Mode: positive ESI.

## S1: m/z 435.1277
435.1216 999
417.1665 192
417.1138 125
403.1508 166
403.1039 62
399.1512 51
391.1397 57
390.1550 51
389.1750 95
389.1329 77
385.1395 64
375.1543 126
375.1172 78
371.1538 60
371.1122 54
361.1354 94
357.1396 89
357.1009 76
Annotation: Neutral losses: HCl to 399.1512, CH2O2 + H2O to 371.1122. Retention time: 3.7 min.

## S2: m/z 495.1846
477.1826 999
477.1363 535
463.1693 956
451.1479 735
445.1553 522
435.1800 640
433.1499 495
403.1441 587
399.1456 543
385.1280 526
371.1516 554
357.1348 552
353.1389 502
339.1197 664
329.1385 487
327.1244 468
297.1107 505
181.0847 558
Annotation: Ion formula probably C24H31O11+. This scan alone may not settle the call. Retention time: 5.0 min.

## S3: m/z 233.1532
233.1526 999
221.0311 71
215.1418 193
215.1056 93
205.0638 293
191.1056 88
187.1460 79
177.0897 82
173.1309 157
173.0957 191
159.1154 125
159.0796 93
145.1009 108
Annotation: Ion formula C15H21O2+; adduct and structure open. Retention time: 9.3 min.
Assigned peaks: m/z 145.1009 C11H13+; m/z 159.0796 C11H11O+; m/z 159.1154 C12H15+; m/z 173.0957 C12H13O+; m/z 173.1309 C13H17+; m/z 177.0897 C11H13O2+; m/z 191.1056 C12H15O2+; m/z 215.1418 C15H19O+; m/z 233.1526 precursor

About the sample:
Source given for the study: environmental samples
Mass spectrometer: Q Exactive
Setting: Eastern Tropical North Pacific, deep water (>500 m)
Material: deep seawater dissolved organic matter
Dataset: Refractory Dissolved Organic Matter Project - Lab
